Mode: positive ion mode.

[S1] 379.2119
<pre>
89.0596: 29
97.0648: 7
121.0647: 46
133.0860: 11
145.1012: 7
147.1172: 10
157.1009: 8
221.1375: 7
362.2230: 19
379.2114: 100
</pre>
Tentatively 18-hydroxycortisol, CC12CCC(=O)C=C1CCC1C2C(O)CC2(CO)C1CCC2(O)C(=O)CO or a related isomer (C21H30O6, [M+H]+). Likely class: Steroids and steroid derivatives. Estimated probability 0.67. It comes off at 273 s.
Fragment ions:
379.2114: C21H31O6+ (precursor)
157.1009: C12H13+
147.1172: C11H15+
145.1012: C11H13+
121.0647: C8H9O+
97.0648: C6H9O+
Candidates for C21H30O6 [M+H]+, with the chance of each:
CC12CCC(=O)C=C1CCC1C2C(O)CC2(C)C1CCC2(O)C(=O)C(O)O (0.15)
CC12CCC(=O)C=C1CCC1C2C(O)CC23COC(O)(CO)C2(O)CCC13 (0.13)
CC12CCC(=O)CC1=CCC1C2C(O)CC2(C)C1CC(O)C2(O)C(=O)CO (0.07)
18-hydroxycortisol, CC12CCC(=O)C=C1CCC1C2C(O)CC2(CO)C1CCC2(O)C(=O)CO (0.06)
CC12CCC(=O)C=C1CCC1C2C(O)(O)CC2(C)C1CCC2(O)C(=O)CO (0.06)
not listed (0.53)

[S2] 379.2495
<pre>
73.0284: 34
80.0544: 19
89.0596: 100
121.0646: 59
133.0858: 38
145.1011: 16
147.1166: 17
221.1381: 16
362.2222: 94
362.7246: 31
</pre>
Losses from the precursor: NH3 to 362.2222. Low-mass fragments fit 147.1166 C11H15+, 145.1011 C11H13+, 133.0858 C6H13O3+, 121.0646 C8H9O+, 89.0596 C4H9O2+, 73.0284 C3H5O2+. It comes off at 274 s.

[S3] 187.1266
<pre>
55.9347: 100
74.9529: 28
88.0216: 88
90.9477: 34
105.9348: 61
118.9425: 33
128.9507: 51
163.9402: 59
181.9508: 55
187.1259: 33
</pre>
Composition C9H19N2S+; not identified further. A better scan would help confirm this. Some main peaks are unassigned, so the spectrum may be mixed. It comes off at 276 s.

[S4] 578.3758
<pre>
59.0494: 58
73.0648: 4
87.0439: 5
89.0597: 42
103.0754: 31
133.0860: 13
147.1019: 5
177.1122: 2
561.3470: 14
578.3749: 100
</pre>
[M+NH4]+ of C25H52O13, probably COCCOCCOCCOCCOCCOCCOCCOCCOCCOCCOCCOCCO. Likely class: Organooxygen compounds. Estimated probability 0.72. It comes off at 276 s.
Fragment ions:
578.3749: C25H56NO13+ (precursor)
561.3470: C25H53O13+
147.1019: C7H15O3+ (*CCOCCOCCOC)
133.0860: C6H13O3+
103.0754: C5H11O2+ (*CCOCCOC)
89.0597: C4H9O2+
87.0439: C4H7O2+
73.0648: C4H9O+
59.0494: C3H7O+
Candidates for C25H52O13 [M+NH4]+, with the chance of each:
COCCOCCOCCOCCOCCOCCOCCOCCOCCOCCOCCOCCO (0.72)
not listed (0.28)

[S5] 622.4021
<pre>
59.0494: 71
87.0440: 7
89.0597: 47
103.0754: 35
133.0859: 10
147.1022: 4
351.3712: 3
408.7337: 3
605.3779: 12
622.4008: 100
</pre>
Tentatively COCCOCCOCCOCCOCCOCCOCCOCCOCCOCCOCCOCCOCCO (C27H56O14, [M+NH4]+). Likely class: Organooxygen compounds. Estimated probability 0.63. It comes off at 280 s.
Fragment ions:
622.4008: C27H60NO14+ (precursor)
147.1022: C7H15O3+
133.0859: C6H13O3+
103.0754: C5H11O2+
89.0597: C4H9O2+
87.0440: C4H7O2+
59.0494: C3H7O+
Candidates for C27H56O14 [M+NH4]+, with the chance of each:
COCCOCCOCCOCCOCCOCCOCCOCCOCCOCCOCCOCCOCCO (0.63)
not listed (0.37)

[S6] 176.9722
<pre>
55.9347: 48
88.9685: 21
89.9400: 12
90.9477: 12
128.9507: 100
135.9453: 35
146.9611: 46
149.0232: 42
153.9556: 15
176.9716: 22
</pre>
Reads as inorganic or metal-containing ion. Estimated probability 0.80. It comes off at 287 s.

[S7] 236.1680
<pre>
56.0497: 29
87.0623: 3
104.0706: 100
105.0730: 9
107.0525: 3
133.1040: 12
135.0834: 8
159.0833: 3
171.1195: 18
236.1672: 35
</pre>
Ranked ion formulas (unconfirmed): C11H26NO2S+ (score 0.83, explains 86%). Top candidate: [M+H]+ of C11H25NO2S. Assuming C11H26NO2S+: peaks explained: 171.1195 C10H19S+, 135.0834 C6H15OS+, 133.1040 C7H17S+, 104.0706 C4H10NO2+, 56.0497 C3H6N+. It comes off at 287 s.

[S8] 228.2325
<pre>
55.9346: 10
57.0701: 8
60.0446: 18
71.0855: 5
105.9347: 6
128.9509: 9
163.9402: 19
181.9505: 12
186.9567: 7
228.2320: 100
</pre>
Composition C14H30NO+; not identified further. It comes off at 289 s.

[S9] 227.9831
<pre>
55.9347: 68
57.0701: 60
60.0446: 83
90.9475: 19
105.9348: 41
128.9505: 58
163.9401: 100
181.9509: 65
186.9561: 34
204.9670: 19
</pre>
Reads as inorganic or metal-containing ion. Estimated probability 0.80. It comes off at 290 s.

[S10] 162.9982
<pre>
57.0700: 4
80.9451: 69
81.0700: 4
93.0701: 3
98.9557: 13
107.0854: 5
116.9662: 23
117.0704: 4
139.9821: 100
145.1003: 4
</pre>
Reads as inorganic or metal-containing ion. Estimated probability 0.80. It comes off at 294 s.

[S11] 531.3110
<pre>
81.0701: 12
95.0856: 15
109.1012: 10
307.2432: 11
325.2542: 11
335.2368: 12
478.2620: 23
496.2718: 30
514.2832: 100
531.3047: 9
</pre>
Best ion formula, uncertain: C26H47N2O7S+. Estimated probability 0.69. It comes off at 295 s.
Fragment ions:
531.3047: C26H47N2O7S+ (precursor)
514.2832: C26H44NO7S+
496.2718: C26H42NO6S+
478.2620: C26H40NO5S+
109.1012: C8H13+
95.0856: C7H11+
81.0701: C6H9+
Candidates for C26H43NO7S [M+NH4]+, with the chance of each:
CC(=CCC(=O)NCCS(=O)(=O)O)C1CCC2C3C(O)C(O)C4CC(O)CCC4(C)C3CCC12C (in silico) (0.11)
CC(CC(O)C(=O)NCCS(=O)(=O)O)C1CCC2C3C(=O)CC4CC(O)CCC4(C)C3CCC12C (in silico) (0.04)
not listed (0.85)

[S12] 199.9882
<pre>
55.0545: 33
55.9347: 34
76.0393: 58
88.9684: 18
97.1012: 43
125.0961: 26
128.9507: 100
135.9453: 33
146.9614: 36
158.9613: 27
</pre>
Reads as inorganic or metal-containing ion. Estimated probability 0.80. It comes off at 298 s.

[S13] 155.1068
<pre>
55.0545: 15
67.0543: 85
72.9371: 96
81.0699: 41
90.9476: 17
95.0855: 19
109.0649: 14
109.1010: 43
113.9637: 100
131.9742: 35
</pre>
C9H15O2+; most likely C9H14O2 as [M+H]+. No structure assigned. Some main peaks are unassigned, so the spectrum may be mixed. It comes off at 299 s.

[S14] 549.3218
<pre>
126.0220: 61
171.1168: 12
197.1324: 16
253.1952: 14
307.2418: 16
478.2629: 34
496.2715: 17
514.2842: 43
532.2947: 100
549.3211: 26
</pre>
Tentatively CC(CC(O)C(=O)NCCS(=O)(=O)O)C1CCC2C3C(O)CC4CC(O)CCC4(C)C3CC(O)C12C or a related isomer (C26H45NO8S, [M+NH4]+). Estimated probability 0.51. It comes off at 300 s.
Fragment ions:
549.3211: C26H49N2O8S+ (precursor)
532.2947: C26H46NO8S+
514.2842: C26H44NO7S+
496.2715: C26H42NO6S+
478.2629: C26H40NO5S+
253.1952: C19H25+
197.1324: C15H17+
171.1168: C13H15+
126.0220: C2H8NO3S+
Candidates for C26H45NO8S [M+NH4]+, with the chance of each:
CC(CC(O)C(=O)NCCS(=O)(=O)O)C1CCC2C3C(O)CC4CC(O)CCC4(C)C3CC(O)C12C (0.25)
CC(CC(O)C(=O)NCCS(=O)(=O)O)C1CC(O)C2C3C(O)CC4CC(O)CCC4(C)C3CCC12C (0.07)
not listed (0.68)

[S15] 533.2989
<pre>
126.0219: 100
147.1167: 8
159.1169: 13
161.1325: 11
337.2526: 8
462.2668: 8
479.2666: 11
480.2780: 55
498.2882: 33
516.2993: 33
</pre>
C26H46NO8S+; most likely C26H45NO8S as [M+H]+. No structure assigned. What was isolated is the M+1 isotope of that ion. Estimated probability 0.76. It comes off at 302 s.

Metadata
Species: Mus musculus
Acquired on: Q Exactive
Study: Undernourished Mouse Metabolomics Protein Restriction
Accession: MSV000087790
